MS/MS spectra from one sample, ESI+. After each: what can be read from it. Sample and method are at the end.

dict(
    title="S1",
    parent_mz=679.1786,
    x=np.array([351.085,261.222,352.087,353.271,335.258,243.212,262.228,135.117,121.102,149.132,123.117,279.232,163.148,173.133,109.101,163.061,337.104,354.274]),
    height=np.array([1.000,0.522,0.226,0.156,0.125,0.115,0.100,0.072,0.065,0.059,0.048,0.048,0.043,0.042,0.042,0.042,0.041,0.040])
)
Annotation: Ion formula C36H32NaO12+; adduct and structure open. Eluted at 6.4 min.

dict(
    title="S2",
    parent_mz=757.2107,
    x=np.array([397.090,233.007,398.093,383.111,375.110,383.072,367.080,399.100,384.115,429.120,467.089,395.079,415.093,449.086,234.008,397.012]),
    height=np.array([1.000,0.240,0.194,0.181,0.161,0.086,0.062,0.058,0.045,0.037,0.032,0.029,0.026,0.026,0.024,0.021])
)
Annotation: Tentative formulas, best first: C33H42O18P+ 0.24. Eluted at 5.5 min.

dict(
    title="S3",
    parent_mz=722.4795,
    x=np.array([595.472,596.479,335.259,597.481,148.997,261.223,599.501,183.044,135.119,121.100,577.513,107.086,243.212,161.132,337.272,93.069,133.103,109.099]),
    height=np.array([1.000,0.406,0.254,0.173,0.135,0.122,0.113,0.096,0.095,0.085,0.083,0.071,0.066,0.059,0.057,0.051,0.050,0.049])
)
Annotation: Tentative composition C39H71NaO8P+. What was isolated is the M+1 isotope of that ion. Eluted at 9.6 min.

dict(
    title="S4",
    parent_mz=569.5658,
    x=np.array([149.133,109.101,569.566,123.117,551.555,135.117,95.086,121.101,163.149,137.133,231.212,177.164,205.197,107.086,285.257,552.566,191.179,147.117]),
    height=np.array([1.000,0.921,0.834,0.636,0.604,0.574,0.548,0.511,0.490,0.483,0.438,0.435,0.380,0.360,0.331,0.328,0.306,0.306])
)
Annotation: Neutral losses: H2O to 551.555. Tentative formulas, best first: C40H73O+ 0.82. Top candidate: [M+H]+ of C40H72O. Assuming C40H73O+: fragments: 551.555 C40H71+, 231.212 C17H27+, 177.164 C13H21+, 163.149 C12H19+, 149.133 C11H17+, 147.117 C11H15+, 137.133 C10H17+, 135.117 C10H15+, 123.117 C9H15+, 121.101 C9H13+, 109.101 C8H13+, 107.086 C8H11+, 95.086 C7H11+. Eluted at 11.2 min.

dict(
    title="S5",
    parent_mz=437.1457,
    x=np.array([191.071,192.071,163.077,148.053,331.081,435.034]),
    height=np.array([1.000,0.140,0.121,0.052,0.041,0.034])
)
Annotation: Tentative composition C21H25O10+. Eluted at 5.2 min.
Annotated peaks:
- 191.071 = C11H11O3+
- 331.081 = C17H15O7+

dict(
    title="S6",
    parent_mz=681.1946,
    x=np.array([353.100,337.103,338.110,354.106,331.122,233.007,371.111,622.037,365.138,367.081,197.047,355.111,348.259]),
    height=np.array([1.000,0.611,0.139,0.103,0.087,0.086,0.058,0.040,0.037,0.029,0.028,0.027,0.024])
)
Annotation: Tentative formulas, best first: C34H37N2O9S2+ 0.15. Eluted at 6.3 min.

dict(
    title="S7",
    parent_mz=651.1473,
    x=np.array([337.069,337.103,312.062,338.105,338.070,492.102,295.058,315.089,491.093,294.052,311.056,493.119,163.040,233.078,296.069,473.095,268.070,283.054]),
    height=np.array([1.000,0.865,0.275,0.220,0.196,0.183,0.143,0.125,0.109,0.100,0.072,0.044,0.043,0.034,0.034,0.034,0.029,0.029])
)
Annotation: Tentative composition C34H28NaO12+. This scan alone may not settle the call. Eluted at 5.6 min.
Annotated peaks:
- 163.040 = C9H7O3+
- 294.052 = C17H10O5+•
- 295.058 = C15H12NaO5+
- 311.056 = C17H11O6+
- 312.062 = C15H13NaO6+•
- 337.069 = C17H14NaO6+

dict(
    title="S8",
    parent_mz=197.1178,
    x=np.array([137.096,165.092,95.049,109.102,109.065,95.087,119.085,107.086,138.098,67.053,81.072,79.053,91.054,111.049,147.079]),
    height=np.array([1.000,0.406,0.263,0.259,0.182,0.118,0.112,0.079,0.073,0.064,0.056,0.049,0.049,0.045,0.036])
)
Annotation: Ion C11H17O3+, likely [M+H]+ of C11H16O3; structure open. Eluted at 5.5 min.
Annotated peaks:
- 91.054 = C7H7+
- 95.049 = C6H7O+
- 107.086 = C8H11+ (loss of C3H6O3)
- 109.065 = C7H9O+ (loss of C4H8O2)
- 109.102 = C8H13+ (loss of C3H4O3)
- 119.085 = C9H11+ (loss of C2H6O3)
- 137.096 = C9H13O+ (loss of C2H4O2)
- 165.092 = C10H13O2+ (loss of CH4O)

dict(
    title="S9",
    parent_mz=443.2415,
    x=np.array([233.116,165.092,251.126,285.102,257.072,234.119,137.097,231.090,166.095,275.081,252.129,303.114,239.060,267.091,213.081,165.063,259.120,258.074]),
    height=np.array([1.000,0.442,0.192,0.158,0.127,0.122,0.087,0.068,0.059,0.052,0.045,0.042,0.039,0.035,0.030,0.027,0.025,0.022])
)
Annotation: Fragments with one fitting formula: 165.092 C10H13O2+, 137.097 C9H13O+. Eluted at 6.0 min.

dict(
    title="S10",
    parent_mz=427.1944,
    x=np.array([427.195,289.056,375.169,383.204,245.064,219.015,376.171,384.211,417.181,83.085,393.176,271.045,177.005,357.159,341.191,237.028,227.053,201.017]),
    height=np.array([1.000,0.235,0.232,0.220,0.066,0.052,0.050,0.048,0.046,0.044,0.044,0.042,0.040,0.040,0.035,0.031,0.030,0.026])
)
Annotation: Tentative composition C19H32NaO9+. Eluted at 5.2 min.

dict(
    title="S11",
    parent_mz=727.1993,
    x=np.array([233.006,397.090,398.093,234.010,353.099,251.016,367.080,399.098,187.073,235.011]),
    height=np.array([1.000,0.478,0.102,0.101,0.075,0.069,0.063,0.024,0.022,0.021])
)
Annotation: Not annotated. Eluted at 5.9 min.

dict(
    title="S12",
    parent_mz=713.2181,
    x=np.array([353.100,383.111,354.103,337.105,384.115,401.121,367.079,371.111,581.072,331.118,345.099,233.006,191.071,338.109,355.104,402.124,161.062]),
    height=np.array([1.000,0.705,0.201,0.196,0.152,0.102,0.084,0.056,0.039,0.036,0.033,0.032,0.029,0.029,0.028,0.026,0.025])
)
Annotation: Tentative formulas, best first: C32H38N2NaO15+ 0.21. Eluted at 5.9 min.

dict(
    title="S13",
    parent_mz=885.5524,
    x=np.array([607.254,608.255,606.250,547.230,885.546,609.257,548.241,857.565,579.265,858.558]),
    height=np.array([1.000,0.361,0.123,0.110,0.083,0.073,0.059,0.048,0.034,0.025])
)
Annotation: Ion C55H73N4O6+, likely [M+H]+ of C55H72N4O6; structure open. Eluted at 10.5 min.

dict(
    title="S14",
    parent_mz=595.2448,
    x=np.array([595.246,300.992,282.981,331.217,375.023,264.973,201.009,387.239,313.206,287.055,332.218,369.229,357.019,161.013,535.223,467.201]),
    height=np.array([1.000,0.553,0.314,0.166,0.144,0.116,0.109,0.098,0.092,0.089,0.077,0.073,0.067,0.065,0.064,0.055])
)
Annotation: Tentatively the lipid LPG 22:6 (C28H45O9P, [M+K]+). Another ion of the same compound would help confirm this. Eluted at 6.9 min.
Annotated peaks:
- 201.009 = C6H11KO3P+
- 287.055 = C15H11O6+
- 369.229 = C20H33O6+
- 535.223 = C26H41KO7P+ (loss of C2H4O2)
- 595.246 = C28H45KO9P+ precursor

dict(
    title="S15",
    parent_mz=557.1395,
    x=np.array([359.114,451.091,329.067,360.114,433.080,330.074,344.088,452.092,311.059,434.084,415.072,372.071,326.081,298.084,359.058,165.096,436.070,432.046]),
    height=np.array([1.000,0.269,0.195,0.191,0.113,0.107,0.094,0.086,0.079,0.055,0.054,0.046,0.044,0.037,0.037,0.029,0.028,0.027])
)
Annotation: Tentative formulas, best first: C24H26N2NaO12+ 0.14. Eluted at 6.6 min.

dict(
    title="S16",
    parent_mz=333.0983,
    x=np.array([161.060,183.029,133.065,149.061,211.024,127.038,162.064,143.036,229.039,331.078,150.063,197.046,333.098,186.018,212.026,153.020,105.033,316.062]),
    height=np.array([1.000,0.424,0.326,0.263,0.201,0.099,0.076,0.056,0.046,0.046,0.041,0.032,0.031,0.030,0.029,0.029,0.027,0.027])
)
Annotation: Tentative composition C17H17O7+. Eluted at 5.4 min.
Annotated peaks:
- 133.065 = C9H9O+
- 149.061 = C9H9O2+
- 161.060 = C10H9O2+
- 183.029 = C8H7O5+
- 211.024 = C9H7O6+
- 333.098 = C17H17O7+ precursor

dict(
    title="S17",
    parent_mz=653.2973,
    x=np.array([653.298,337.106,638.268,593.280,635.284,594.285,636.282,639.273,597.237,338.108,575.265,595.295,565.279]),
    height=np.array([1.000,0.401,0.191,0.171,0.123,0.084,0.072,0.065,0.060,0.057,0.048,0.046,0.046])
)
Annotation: Tentative composition C37H41N4O7+. Eluted at 7.9 min.

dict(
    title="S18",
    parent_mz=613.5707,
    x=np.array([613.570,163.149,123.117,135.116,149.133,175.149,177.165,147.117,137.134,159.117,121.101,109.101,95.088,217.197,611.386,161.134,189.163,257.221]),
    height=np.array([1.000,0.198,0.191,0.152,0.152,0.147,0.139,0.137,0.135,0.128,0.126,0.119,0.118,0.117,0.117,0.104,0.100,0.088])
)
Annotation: Fragments with one fitting formula: 163.149 C12H19+, 159.117 C12H15+, 149.133 C11H17+, 147.117 C11H15+, 123.117 C9H15+, 121.101 C9H13+. Tentative formulas, best first: C45H73+ 0.14. Eluted at 11.9 min.

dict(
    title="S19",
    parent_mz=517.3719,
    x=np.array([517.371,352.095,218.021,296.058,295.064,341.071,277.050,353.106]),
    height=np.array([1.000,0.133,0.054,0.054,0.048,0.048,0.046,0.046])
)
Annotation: Tentative composition C26H54NaO8+. Another ion of the same compound would help confirm this. Eluted at 7.8 min.

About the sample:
Source given for the study: food metagenome
Acquired on: maXis
Material: chocolate mint
Method: dilution 1x
Title: GFOP - subsets - Qemistree
